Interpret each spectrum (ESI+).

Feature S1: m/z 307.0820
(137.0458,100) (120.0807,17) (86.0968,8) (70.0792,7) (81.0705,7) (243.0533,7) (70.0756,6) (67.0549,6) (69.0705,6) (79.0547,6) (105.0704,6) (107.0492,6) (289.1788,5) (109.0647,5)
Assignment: Ranked ion formulas (unconfirmed): C16H11N4O3+ (79% of fragment height). By mass alone: 105.0704 C8H9+, 86.0968 C5H12N+, 81.0705 C6H9+, 79.0547 C6H7+, 69.0705 C5H9+, 67.0549 C5H7+. tR 3.9 min.

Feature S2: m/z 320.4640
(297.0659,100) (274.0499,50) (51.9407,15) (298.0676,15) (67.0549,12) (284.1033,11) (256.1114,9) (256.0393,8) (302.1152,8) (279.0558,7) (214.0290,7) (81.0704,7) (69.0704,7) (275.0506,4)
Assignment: By mass alone: 81.0704 C6H9+, 69.0704 C5H9+, 67.0549 C5H7+. tR 3.8 min.

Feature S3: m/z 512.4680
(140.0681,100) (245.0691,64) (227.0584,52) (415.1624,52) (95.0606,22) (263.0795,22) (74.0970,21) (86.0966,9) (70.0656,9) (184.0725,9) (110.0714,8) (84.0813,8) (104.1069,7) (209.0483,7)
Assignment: By mass alone: 104.1069 C5H14NO+, 95.0606 C5H7N2+, 86.0966 C5H12N+, 84.0813 C5H10N+, 74.0970 C4H12N+, 70.0656 C4H8N+. tR 3.8 min.

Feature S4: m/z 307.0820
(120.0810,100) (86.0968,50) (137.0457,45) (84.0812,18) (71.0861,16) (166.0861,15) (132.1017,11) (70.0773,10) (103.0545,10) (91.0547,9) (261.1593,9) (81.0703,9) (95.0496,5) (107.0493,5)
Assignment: Best ion formula, uncertain: C16H11N4O3+. This spectrum alone may not be enough to confirm it. tR 3.8 min.

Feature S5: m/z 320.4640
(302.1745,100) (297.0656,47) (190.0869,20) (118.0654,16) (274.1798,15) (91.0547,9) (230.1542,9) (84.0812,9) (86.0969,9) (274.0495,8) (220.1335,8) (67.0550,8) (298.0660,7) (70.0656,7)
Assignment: By mass alone: 118.0654 C8H8N+, 91.0547 C7H7+, 86.0969 C5H12N+, 84.0812 C5H10N+, 70.0656 C4H8N+, 67.0550 C5H7+. tR 3.9 min.

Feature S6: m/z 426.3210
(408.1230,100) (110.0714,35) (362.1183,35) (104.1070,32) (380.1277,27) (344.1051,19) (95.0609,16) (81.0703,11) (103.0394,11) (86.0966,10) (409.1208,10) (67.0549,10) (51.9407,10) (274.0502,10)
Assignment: By mass alone: 104.1070 C5H14NO+, 103.0394 C4H7O3+, 95.0609 C5H7N2+, 86.0966 C5H12N+, 81.0703 C6H9+, 67.0549 C5H7+. tR 3.8 min.

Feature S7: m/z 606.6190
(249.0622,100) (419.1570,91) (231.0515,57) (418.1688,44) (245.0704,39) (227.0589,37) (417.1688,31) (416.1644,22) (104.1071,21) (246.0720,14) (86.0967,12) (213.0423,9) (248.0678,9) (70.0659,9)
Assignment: By mass alone: 104.1071 C5H14NO+, 86.0967 C5H12N+, 70.0659 C4H8N+. tR 3.8 min.

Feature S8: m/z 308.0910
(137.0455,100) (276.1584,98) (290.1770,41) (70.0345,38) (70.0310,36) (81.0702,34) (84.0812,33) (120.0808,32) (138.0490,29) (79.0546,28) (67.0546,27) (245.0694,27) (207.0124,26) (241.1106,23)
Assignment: By mass alone: 84.0812 C5H10N+, 81.0702 C6H9+, 79.0546 C6H7+, 67.0546 C5H7+. tR 3.9 min.

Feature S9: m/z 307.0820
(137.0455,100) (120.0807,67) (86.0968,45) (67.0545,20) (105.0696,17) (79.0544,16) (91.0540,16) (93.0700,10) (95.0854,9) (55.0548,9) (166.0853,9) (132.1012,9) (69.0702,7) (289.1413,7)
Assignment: By mass alone: 93.0700 C7H9+, 86.0968 C5H12N+, 79.0544 C6H7+, 69.0702 C5H9+, 67.0545 C5H7+, 55.0548 C4H7+. tR 3.9 min.

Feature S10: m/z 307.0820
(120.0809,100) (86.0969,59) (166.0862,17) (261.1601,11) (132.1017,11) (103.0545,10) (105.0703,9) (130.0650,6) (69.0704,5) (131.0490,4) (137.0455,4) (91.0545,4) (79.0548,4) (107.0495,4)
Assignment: Best ion formula, uncertain: C16H11N4O3+. This spectrum alone may not be enough to confirm it. tR 3.8 min.

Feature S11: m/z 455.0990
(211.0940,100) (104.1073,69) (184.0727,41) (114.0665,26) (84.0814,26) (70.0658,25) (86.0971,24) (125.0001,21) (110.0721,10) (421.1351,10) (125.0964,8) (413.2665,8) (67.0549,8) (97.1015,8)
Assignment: By mass alone: 104.1073 C5H14NO+, 97.1015 C7H13+, 86.0971 C5H12N+, 84.0814 C5H10N+, 70.0658 C4H8N+, 67.0549 C5H7+. tR 3.8 min.

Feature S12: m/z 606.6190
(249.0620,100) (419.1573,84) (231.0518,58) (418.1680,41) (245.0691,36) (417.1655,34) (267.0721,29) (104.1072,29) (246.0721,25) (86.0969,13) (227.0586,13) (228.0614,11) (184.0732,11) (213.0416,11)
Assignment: By mass alone: 104.1072 C5H14NO+, 86.0969 C5H12N+. tR 3.8 min.

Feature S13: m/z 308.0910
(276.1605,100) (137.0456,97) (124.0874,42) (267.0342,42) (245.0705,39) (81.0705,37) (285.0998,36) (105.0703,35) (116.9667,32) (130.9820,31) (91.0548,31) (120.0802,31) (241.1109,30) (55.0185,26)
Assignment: By mass alone: 105.0703 C8H9+, 91.0548 C7H7+, 81.0705 C6H9+, 55.0185 C3H3O+. tR 3.9 min.

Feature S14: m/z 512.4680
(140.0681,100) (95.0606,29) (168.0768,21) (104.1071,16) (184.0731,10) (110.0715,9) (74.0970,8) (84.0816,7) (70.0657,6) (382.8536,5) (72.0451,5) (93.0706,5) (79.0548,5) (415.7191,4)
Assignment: By mass alone: 104.1071 C5H14NO+, 95.0606 C5H7N2+, 84.0816 C5H10N+, 74.0970 C4H12N+, 72.0451 C3H6NO+, 70.0657 C4H8N+. tR 3.8 min.

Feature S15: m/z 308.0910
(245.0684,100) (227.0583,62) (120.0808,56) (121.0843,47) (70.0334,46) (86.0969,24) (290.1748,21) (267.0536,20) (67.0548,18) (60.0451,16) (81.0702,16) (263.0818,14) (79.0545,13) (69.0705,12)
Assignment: Reads as metal adduct ion. (p = 0.60). tR 3.9 min.

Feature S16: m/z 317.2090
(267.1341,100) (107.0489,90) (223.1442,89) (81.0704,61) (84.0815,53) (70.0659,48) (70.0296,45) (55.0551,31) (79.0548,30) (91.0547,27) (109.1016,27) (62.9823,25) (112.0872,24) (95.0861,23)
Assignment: By mass alone: 109.1016 C8H13+, 95.0861 C7H11+, 91.0547 C7H7+, 84.0815 C5H10N+, 81.0704 C6H9+, 79.0548 C6H7+, 70.0659 C4H8N+, 70.0296 C3H4NO+, 55.0551 C4H7+. tR 3.8 min.

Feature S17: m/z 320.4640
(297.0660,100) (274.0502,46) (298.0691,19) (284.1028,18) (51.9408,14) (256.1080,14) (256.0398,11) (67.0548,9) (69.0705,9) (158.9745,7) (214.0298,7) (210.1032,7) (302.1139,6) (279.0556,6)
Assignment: By mass alone: 69.0705 C5H9+, 67.0548 C5H7+. tR 3.8 min.

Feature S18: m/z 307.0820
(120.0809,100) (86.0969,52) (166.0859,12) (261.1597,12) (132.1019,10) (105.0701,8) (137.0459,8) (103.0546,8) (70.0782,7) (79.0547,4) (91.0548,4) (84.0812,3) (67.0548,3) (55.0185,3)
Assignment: By mass alone: 120.0809 C8H10N+, 105.0701 C8H9+, 103.0546 C8H7+, 86.0969 C5H12N+. tR 3.9 min.

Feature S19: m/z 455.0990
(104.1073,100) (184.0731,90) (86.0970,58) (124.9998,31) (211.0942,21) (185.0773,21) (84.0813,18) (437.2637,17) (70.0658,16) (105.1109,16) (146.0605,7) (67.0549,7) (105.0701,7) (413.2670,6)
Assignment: By mass alone: 105.0701 C8H9+, 104.1073 C5H14NO+, 86.0970 C5H12N+, 84.0813 C5H10N+, 70.0658 C4H8N+, 67.0549 C5H7+. tR 3.8 min.

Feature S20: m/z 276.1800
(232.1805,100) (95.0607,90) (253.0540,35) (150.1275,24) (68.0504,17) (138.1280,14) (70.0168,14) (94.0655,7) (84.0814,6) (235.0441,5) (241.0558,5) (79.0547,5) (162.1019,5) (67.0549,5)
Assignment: By mass alone: 138.1280 C9H16N+, 95.0607 C5H7N2+, 94.0655 C6H8N+, 84.0814 C5H10N+, 68.0504 C4H6N+. tR 3.9 min.

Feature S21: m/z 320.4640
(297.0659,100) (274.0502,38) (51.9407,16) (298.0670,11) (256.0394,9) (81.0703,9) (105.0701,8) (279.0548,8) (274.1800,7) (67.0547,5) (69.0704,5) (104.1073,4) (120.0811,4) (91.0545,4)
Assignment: By mass alone: 105.0701 C8H9+, 81.0703 C6H9+. tR 3.8 min.

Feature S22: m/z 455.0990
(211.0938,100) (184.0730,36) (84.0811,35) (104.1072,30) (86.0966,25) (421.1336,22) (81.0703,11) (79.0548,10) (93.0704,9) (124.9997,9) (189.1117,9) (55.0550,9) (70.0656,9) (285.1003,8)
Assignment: By mass alone: 104.1072 C5H14NO+, 93.0704 C7H9+, 86.0966 C5H12N+, 84.0811 C5H10N+, 81.0703 C6H9+, 79.0548 C6H7+, 70.0656 C4H8N+, 55.0550 C4H7+. tR 3.8 min.

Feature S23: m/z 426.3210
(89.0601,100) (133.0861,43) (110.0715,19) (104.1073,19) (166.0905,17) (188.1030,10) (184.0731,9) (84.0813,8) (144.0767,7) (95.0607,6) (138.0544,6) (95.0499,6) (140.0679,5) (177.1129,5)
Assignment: Best ion formula, uncertain: C24H44NO5+. (p = 0.53). tR 3.9 min.
Fragment ions: 84.0813 = C5H10N+; 95.0499 = C6H7O+; 104.1073 = C5H14NO+; 138.0544 = C7H8NO2+

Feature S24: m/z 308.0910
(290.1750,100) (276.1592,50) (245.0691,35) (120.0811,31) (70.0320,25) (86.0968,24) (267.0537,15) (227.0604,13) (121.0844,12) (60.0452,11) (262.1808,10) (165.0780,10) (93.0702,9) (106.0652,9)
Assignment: By mass alone: 120.0811 C8H10N+, 106.0652 C7H8N+, 93.0702 C7H9+, 86.0968 C5H12N+, 60.0452 C2H6NO+. tR 3.8 min.

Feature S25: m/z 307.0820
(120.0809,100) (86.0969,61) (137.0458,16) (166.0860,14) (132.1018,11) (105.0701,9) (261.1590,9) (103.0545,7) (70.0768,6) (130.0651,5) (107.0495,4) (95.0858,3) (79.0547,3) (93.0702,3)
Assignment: Best ion formula, uncertain: C16H11N4O3+. This spectrum alone may not be enough to confirm it. tR 3.8 min.

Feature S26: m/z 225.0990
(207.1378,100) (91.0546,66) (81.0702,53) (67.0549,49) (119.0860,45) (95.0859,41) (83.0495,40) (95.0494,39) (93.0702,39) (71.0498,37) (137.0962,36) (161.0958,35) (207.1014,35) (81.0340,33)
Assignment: By mass alone: 119.0860 C9H11+, 95.0859 C7H11+, 93.0702 C7H9+, 91.0546 C7H7+, 81.0702 C6H9+, 67.0549 C5H7+. tR 3.9 min.

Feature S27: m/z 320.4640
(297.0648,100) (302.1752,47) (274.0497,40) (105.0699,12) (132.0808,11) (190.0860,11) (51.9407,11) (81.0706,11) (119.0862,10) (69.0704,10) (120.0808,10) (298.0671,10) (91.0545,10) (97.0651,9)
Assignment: By mass alone: 120.0808 C8H10N+, 119.0862 C9H11+, 105.0699 C8H9+, 91.0545 C7H7+, 81.0706 C6H9+, 69.0704 C5H9+. tR 3.9 min.

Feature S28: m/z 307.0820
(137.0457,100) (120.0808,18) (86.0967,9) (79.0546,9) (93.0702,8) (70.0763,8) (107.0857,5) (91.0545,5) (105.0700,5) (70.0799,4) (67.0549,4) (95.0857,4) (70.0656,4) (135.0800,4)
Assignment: Best ion formula, uncertain: C16H11N4O3+. This spectrum alone may not be enough to confirm it. (p = 0.61). tR 3.9 min.
Fragment ions: 137.0457 = C5H5N4O+ (C11H6O2 lost)

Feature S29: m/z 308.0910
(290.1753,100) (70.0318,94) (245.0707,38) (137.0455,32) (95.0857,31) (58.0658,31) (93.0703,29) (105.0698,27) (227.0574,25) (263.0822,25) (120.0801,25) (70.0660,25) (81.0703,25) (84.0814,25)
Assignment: By mass alone: 95.0857 C7H11+, 93.0703 C7H9+, 84.0814 C5H10N+, 81.0703 C6H9+, 70.0660 C4H8N+, 58.0658 C3H8N+. tR 3.9 min.

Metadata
Organism or sample type: Papio
Mass spectrometer: Q Exactive
Preparation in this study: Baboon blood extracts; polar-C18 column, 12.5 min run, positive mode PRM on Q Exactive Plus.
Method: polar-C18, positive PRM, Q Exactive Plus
Material: blood
Data set: Massive UTEP BB Pos PRM 04192019
